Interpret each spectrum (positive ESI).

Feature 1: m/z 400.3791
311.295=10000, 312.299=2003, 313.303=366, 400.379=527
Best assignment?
Tentatively 2-hydroxyethyl-dimethyl-(2-octadecanoyloxyethyl)azanium, CCCCCCCCCCCCCCCCCC(=O)OCC[N+](C)(C)CCO or a related isomer (C24H50NO3, [M]+). Observed at 8.3 min.
Ranked candidates for C24H50NO3 [M]+: 2-hydroxyethyl-dimethyl-(2-octadecanoyloxyethyl)azanium, CCCCCCCCCCCCCCCCCC(=O)OCC[N+](C)(C)CCO (59%) | other (41%)

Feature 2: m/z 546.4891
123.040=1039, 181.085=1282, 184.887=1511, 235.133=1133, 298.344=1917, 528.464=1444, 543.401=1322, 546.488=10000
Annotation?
Ion formula probably C35H64NO3+. This scan alone may not settle the call. Observed at 9.6 min.

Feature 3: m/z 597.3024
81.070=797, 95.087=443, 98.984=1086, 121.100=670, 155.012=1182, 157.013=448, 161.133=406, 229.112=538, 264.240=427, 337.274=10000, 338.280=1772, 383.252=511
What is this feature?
A weak lead: LPI 18:2, C27H49O12P, [M+H]+. Observed at 6.6 min.

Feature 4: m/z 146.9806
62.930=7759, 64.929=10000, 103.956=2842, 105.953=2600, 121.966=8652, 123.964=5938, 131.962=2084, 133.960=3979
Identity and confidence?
Reads as inorganic or metal-containing ion. Observed at 10.1 min.

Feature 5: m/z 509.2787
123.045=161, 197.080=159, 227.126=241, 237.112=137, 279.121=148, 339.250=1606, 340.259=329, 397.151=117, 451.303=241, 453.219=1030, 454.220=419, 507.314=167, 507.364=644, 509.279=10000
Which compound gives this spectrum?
Ion formula probably C29H43NaO4P+. This ion alone may not settle the call. Observed at 8.2 min.

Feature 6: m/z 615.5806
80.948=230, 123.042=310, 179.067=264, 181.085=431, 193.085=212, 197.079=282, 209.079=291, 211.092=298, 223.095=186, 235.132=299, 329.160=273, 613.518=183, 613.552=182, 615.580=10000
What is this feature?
Ion formula C38H76N2NaO2+; adduct and structure open. This ion alone may not settle the call. Observed at 11.7 min.

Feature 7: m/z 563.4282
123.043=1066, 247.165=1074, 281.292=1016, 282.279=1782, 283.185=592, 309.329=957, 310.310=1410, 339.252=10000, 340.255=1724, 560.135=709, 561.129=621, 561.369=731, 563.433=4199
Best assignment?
Likely formula C32H60O6 ([M+Na]+, ion C32H60NaO6+). This scan alone may not settle the call. Observed at 9.2 min.

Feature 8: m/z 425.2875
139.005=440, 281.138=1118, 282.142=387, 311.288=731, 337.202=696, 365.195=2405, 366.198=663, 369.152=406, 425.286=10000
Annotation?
Ion formula probably C22H42NaO6+. This scan alone may not settle the call. Observed at 8.0 min.

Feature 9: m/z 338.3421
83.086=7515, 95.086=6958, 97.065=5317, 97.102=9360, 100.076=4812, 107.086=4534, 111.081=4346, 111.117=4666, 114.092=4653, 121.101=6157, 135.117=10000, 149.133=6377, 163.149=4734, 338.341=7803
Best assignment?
Likely formula C22H43NO ([M+H]+, ion C22H44NO+). Likely class: Fatty Acyls. Observed at 9.7 min.

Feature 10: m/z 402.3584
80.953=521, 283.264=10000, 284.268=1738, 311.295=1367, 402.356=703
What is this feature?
Precursor loses C3H9NO2 to 311.295. Ion formula probably C23H48NO4+. Observed at 7.4 min.
Ranked candidates for C23H48NO4 [M]+: 2-hexadecanoyloxyethyl-bis(2-hydroxyethyl)-methylazanium, CCCCCCCCCCCCCCCC(=O)OCC[N+](C)(CCO)CCO (30%) | other (70%)

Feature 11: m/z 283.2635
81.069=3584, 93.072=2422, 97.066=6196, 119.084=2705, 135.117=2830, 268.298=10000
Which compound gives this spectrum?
Likely formula C18H34O2 ([M+H]+, ion C18H35O2+). Observed at 7.5 min.

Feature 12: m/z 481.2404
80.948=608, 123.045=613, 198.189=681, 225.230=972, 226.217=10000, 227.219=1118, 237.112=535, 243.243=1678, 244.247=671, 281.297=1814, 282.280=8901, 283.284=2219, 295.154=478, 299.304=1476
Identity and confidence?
Small ions: 123.045 C7H7O2+. Candidate ion formulas, none certain: C20H37N2O11+, score 0.14. Observed at 10.5 min.

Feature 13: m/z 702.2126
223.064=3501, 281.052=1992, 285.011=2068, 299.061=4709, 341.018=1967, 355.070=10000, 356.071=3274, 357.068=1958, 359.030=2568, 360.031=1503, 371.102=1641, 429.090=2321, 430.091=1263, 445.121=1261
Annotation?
Not annotated. Observed at 10.1 min.

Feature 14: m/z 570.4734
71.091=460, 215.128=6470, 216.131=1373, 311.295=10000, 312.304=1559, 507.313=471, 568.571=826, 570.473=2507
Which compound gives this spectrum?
Candidate ion formulas, none certain: C33H64NO6+, score 0.58. Observed at 8.6 min.

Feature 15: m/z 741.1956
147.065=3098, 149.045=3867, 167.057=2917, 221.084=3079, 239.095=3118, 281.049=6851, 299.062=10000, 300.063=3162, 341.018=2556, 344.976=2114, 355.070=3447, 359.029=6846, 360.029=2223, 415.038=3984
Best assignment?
Small ions: 167.057 C6H7N4O2+, 149.045 C5H9O5+, 147.065 C6H11O4+. Observed at 10.5 min.

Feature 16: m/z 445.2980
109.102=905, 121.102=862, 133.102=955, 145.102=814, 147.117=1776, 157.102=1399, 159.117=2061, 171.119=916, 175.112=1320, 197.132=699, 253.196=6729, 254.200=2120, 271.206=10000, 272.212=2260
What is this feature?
Small ions: 159.117 C12H15+, 157.102 C12H13+, 147.117 C11H15+, 121.102 C9H13+, 109.102 C8H13+. Candidate ion formulas, none certain: C26H42N2O2P+, score 0.18. Observed at 7.2 min.

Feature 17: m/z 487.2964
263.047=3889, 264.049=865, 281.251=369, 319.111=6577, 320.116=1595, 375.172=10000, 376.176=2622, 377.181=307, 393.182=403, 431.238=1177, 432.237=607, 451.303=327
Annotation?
Tentatively CC(C)(C)c1cc2c(c(C(C)(C)C)c1)OP(=O)(O)Oc1c(cc(C(C)(C)C)cc1C(C)(C)C)C2 (C29H43O4P, [M+H]+). Likely class: Organic phosphoric acids and derivatives. Observed at 8.2 min.
Ranked candidates for C29H43O4P [M+H]+: CC(C)(C)c1cc2c(c(C(C)(C)C)c1)OP(=O)(O)Oc1c(cc(C(C)(C)C)cc1C(C)(C)C)C2 (52%) | CC(C)(C)c1ccc2c(C(C)(C)C)c1Cc1c(C(C)(C)C)ccc(c1C(C)(C)C)OP(=O)(O)O2 (4%) | COP1(=O)Oc2c(cc(C(C)(C)C)cc2C(C)(C)C)-c2cc(C(C)(C)C)cc(C(C)(C)C)c2O1 (4%) | CC(C)(C)c1cc2c(c(C(C)(C)C)c1)Cc1c(cc(C(C)(C)C)cc1C(C)(C)C)OP(=O)(O)O2 (4%) | other (36%)

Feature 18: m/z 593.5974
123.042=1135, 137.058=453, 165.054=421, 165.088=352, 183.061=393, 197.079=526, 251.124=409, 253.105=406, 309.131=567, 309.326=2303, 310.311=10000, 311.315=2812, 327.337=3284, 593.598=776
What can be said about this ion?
Tentatively CCCCCCCCCCCCCCCCCC(=O)NCCNC(=O)CCCCCCCCCCCCCCCCC or a related isomer (C38H76N2O2, [M+H]+). This scan alone may not settle the call. Observed at 11.6 min.
Ranked candidates for C38H76N2O2 [M+H]+: CCCCCCCCCCCCCCCCCC(=O)NCCNC(=O)CCCCCCCCCCCCCCCCC (60%) | N-(2-aminoethyl)-N-octadecanoyloctadecanamide, CCCCCCCCCCCCCCCCCC(=O)N(CCN)C(=O)CCCCCCCCCCCCCCCCC (3%) | CC(C)CCCCCCCCCCCCCCC(=O)NCCNC(=O)CCCCCCCCCCCCCCC(C)C (3%) | other (34%)

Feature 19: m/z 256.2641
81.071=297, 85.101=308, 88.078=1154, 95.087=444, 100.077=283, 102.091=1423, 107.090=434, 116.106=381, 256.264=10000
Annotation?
Likely formula C16H33NO ([M+H]+, ion C16H34NO+). This scan alone may not settle the call. Observed at 8.3 min.
Ranked candidates for C16H33NO [M+H]+: 4-Dodecylmorpholine, CCCCCCCCCCCCN1CCOCC1 (28%) | Palmitamide, CCCCCCCCCCCCCCCC(N)=O (16%) | other (56%)

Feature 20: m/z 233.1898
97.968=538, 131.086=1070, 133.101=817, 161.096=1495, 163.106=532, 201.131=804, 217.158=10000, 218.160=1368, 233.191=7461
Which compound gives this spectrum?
Likely formula C16H24O ([M+H]+, ion C16H25O+). Observed at 7.7 min.
Ranked candidates for C16H24O [M+H]+: 1-(3,5-ditert-butylphenyl)ethanone, CC(=O)c1cc(C(C)(C)C)cc(C(C)(C)C)c1 (10%) | other (90%)

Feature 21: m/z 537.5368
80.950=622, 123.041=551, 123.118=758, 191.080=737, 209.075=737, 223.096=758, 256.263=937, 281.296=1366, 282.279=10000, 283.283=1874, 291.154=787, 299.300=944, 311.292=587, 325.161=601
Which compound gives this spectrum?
Tentatively N-[2-(hexadecanoylamino)ethyl]hexadecanamide, CCCCCCCCCCCCCCCC(=O)NCCNC(=O)CCCCCCCCCCCCCCC or a related isomer (C34H68N2O2, [M+H]+). Likely class: Fatty Acyls. Observed at 10.4 min.
Ranked candidates for C34H68N2O2 [M+H]+: N-[2-(hexadecanoylamino)ethyl]hexadecanamide, CCCCCCCCCCCCCCCC(=O)NCCNC(=O)CCCCCCCCCCCCCCC (69%) | other (31%)

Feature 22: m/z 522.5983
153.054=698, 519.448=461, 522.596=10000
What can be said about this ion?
Ion formula C36H76N+; adduct and structure open. This scan alone may not settle the call. Observed at 9.1 min.

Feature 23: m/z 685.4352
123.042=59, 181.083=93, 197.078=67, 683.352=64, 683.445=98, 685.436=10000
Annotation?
Ion formula C42H63NaO4P+; adduct and structure open. This ion alone may not settle the call. Observed at 11.8 min.

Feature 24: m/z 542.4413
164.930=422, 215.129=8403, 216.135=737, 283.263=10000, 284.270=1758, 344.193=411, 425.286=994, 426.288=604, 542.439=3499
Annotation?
Ion formula probably C31H60NO6+. Observed at 8.0 min.
Ranked candidates for C31H60NO6 [M]+: CCCCCCCCCCCCCCCC(=O)OCC[N+](C)(C)CCOC(=O)CCCCCCCC(=O)O (in silico) (15%) | other (85%)

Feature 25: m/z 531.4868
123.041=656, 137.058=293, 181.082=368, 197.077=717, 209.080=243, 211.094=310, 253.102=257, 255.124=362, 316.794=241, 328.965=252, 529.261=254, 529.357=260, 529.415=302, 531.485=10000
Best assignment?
Ion formula C32H64N2NaO2+; adduct and structure open. This ion alone may not settle the call. Observed at 11.1 min.

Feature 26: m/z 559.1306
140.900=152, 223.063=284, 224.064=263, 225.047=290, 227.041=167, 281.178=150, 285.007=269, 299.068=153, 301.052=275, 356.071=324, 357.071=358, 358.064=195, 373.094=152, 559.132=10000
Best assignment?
Reads as siloxane background ion. This scan alone may not settle the call. Observed at 9.0 min.

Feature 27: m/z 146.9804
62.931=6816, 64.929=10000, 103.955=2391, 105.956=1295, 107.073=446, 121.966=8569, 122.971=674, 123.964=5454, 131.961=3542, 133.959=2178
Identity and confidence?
Reads as inorganic or metal-containing ion. Observed at 11.5 min.

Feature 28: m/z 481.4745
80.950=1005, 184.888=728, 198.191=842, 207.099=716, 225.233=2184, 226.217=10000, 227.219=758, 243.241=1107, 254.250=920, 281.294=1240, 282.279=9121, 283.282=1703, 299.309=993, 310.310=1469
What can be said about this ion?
Candidate ion formulas, none certain: C30H61N2O2+, score 0.34. Observed at 10.5 min.

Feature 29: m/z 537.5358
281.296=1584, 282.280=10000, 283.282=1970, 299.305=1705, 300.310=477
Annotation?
Tentatively N-[2-(hexadecanoylamino)ethyl]hexadecanamide, CCCCCCCCCCCCCCCC(=O)NCCNC(=O)CCCCCCCCCCCCCCC or a related isomer (C34H68N2O2, [M+H]+). Likely class: Fatty Acyls. Observed at 11.9 min.
Ranked candidates for C34H68N2O2 [M+H]+: N-[2-(hexadecanoylamino)ethyl]hexadecanamide, CCCCCCCCCCCCCCCC(=O)NCCNC(=O)CCCCCCCCCCCCCCC (68%) | other (32%)

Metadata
Organism or sample type: Homo sapiens
Acquired on: maXis
Preparation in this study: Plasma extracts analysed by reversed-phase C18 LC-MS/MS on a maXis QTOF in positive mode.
Run details: material: blood plasma; method: C18 reversed phase, positive mode, maXis QTOF
Project: ONR - Human-Plasma - QTOF
Accession: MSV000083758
